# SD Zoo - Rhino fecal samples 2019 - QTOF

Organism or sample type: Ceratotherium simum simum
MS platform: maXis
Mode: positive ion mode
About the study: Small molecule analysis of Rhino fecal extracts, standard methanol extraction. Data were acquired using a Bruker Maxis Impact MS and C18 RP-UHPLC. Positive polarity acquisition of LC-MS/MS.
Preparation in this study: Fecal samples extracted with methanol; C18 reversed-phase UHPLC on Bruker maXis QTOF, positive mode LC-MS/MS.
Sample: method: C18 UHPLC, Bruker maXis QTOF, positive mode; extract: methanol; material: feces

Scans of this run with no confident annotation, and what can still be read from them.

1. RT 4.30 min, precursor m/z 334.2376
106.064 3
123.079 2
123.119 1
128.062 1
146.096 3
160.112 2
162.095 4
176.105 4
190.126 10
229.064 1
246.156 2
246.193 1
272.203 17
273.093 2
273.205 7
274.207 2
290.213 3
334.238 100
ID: Composition C20H32NO3+; not identified further. This scan alone may not settle the call.

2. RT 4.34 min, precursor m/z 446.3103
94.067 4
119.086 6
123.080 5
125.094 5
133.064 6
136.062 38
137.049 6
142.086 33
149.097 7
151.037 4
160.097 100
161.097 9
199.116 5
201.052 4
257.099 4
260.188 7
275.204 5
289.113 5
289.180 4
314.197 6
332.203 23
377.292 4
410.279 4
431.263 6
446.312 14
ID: Fragments with one fitting formula: 160.097 C7H14NO3+, 142.086 C7H12NO2+, 119.086 C9H11+.

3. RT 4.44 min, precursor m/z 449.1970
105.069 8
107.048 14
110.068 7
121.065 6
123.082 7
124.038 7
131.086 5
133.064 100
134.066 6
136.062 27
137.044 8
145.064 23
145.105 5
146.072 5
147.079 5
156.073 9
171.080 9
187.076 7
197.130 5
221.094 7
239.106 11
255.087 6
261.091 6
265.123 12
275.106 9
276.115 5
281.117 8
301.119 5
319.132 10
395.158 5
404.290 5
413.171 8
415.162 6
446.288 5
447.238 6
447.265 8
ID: Composition C27H29O6+; not identified further. This scan alone may not settle the call.

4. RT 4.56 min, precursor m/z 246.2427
70.064 4
88.077 5
95.084 3
102.089 4
106.086 10
124.085 7
202.215 5
228.233 23 C14H30NO+ loss of H2O
244.208 6
246.243 100 C14H32NO2+ precursor
ID: Composition C14H32NO2+; not identified further. This scan alone may not settle the call. Confidence 0.98.

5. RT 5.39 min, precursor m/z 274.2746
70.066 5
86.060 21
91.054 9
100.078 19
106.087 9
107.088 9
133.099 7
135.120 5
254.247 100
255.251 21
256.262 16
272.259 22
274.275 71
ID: Composition C16H36NO2+; not identified further.

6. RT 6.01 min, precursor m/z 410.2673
84.080 3
93.066 2
97.101 2
98.984 3
121.105 2
142.027 3
142.938 5
151.114 2
155.009 5 C3H8O5P+
159.114 2
181.082 2
238.254 100 C16H32N+
239.256 12
256.266 26
336.233 6
392.257 5 C19H39NO5P+ loss of H2O
393.258 2
410.267 4 C19H41NO6P+ precursor
ID: C19H41NO6P+; most likely C19H40NO6P as [M+H]+. No structure assigned. This scan alone may not settle the call. Confidence 0.75.

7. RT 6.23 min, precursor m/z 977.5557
183.151 6
211.144 20
261.128 13 C19H17O+
358.211 36
359.220 8
360.200 14
408.197 13
471.303 14
472.302 12
477.283 8
505.278 16
507.264 21
521.285 15
522.276 8
554.331 8
592.357 7
618.334 36
619.330 7
620.347 26
717.412 13
731.420 24
732.418 16
733.411 10
767.487 8
802.495 9
830.476 30
831.503 15
850.484 8
864.465 7 C45H66N7O8S+
865.464 7
878.480 12 C46H68N7O8S+ loss of C5H9NO
879.466 10 C46H67N6O9S+ loss of C5H10N2
913.545 10
949.572 16
950.561 11
977.552 100 C51H77N8O9S+ precursor
ID: C51H77N8O9S+; most likely C51H76N8O9S as [M+H]+. No structure assigned. Confidence 0.74.
Ranked candidates for C51H76N8O9S [M+H]+: CCC(C)C1N=C(O)C(Cc2ccccc2)N=C(O)C(CC(C)C)N=C(O)C2CCCN2C(=O)C(Cc2ccccc2)N=C(O)C(C(C)C)N=C(O)C(CC(C)C)N=C(O)C(CC[S+](C)[O-])N=C1O: 0.39; Cyclolinopeptide E, CCC(C)C1NC(=O)C(Cc2ccccc2)NC(=O)C(C(C)CC)NC(=O)C2CCCN2C(=O)C(Cc2ccccc2)NC(=O)C(C(C)C)NC(=O)C(C(C)CC)NC(=O)C(CC[S+](C)[O-])NC1=O: 0.10; not listed: 0.51

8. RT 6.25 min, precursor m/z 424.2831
84.080 2
98.981 2
107.086 1
109.097 3
123.042 1
137.061 1
137.134 1
155.011 9 C3H8O5P+
175.150 2
219.135 1
237.110 5
238.114 2
252.269 100 C17H34N+
253.272 27
254.275 3
270.280 20 C17H36NO+
271.282 4
275.128 1
333.180 3
350.246 8 C17H37NO4P+ loss of C3H6O2
406.274 6
424.284 8 C20H43NO6P+ precursor
ID: Best ion formula, uncertain: C20H43NO6P+. This scan alone may not settle the call. Confidence 0.77.

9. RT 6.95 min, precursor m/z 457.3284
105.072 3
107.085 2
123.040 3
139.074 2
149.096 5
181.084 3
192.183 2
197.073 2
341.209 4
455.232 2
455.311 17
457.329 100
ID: Fragments with one fitting formula: 149.096 C10H13O+, 107.085 C8H11+.

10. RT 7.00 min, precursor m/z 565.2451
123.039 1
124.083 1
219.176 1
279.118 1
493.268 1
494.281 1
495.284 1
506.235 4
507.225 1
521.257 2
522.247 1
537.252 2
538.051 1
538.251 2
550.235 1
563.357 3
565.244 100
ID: Best ion formula, uncertain: C33H33N4O5+. This scan alone may not settle the call.

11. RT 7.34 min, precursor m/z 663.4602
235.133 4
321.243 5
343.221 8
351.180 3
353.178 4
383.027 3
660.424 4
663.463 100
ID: Best ion formula, uncertain: C40H64NaO6+.

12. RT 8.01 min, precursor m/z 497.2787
123.041 5 C2H7N2O4+
179.068 6
209.079 5 C9H11N3O3+•
235.130 4 C12H17N3O2+•
237.118 3 C11H17N4S+
238.119 3 C11H16N3O3+
267.119 3 C18H19S+
293.175 3 C17H25O4+
309.128 3
309.165 3
441.216 28 C20H33N4O5S+ loss of C4H8
442.218 5
494.568 3
495.268 8
497.279 100 C24H41N4O5S+ precursor
ID: [M+H]+ of C24H40N4O5S; best candidate, uncertain: Cc1c(C)c(S(=O)(=O)NC(N)=NCCCC(N)C(=O)OC(C)(C)C)c(C)c2c1OC(C)(C)CC2. This scan alone may not settle the call. Confidence 0.53.
Ranked candidates for C24H40N4O5S [M+H]+: Cc1c(C)c(S(=O)(=O)NC(N)=NCCCC(N)C(=O)OC(C)(C)C)c(C)c2c1OC(C)(C)CC2: 0.53; not listed: 0.47

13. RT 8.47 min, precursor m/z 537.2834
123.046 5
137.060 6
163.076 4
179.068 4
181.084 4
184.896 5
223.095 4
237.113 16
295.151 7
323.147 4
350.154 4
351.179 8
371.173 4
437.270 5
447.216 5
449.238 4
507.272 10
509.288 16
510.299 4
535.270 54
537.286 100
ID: Best ion formula, uncertain: C33H37N4O3+. This scan alone may not settle the call.

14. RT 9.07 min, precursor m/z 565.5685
109.065 4
123.041 7
132.987 4
179.106 4
181.082 4
193.088 4
197.077 6
209.078 5
221.118 3
223.089 4
225.107 3
237.108 7
261.111 3
281.296 19 C18H37N2+
282.279 96 C18H36NO+
283.114 6
283.283 21
293.171 3
299.306 16 C18H39N2O+
300.309 7
309.328 18
310.310 100 C20H40NO+
311.315 16
317.179 3
321.164 3
327.337 25 C20H43N2O+
328.332 4
335.186 4
369.185 4
505.319 3
563.364 4
563.401 6
563.444 4
565.562 4 C36H73N2O2+ precursor
ID: Likely N-[2-(hexadecanoylamino)ethyl]octadecanamide, CCCCCCCCCCCCCCCCCC(=O)NCCNC(=O)CCCCCCCCCCCCCCC or a close isomer (C36H72N2O2, [M+H]+). Class: Fatty Acyls. This scan alone may not settle the call. Confidence 0.74.
Ranked candidates for C36H72N2O2 [M+H]+: N-[2-(hexadecanoylamino)ethyl]octadecanamide, CCCCCCCCCCCCCCCCCC(=O)NCCNC(=O)CCCCCCCCCCCCCCC: 0.74; not listed: 0.26

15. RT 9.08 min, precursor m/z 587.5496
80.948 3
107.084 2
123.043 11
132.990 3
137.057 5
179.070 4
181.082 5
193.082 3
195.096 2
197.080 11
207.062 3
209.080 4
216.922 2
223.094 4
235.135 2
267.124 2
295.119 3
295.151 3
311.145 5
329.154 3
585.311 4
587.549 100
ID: Best ion formula, uncertain: C36H72N2NaO2+. Another ion of the same compound would help confirm this.
